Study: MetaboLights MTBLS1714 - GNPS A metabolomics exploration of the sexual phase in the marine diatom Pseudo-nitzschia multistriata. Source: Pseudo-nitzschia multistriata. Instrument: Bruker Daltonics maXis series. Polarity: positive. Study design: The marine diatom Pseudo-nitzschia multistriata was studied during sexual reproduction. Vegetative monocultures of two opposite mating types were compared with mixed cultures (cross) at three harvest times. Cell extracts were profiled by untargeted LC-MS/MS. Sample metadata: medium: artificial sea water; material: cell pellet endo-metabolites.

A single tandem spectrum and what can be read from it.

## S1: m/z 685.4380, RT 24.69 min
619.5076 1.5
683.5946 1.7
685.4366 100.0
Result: Tentative composition C42H63NaO4P+. This ion alone may not settle the call.
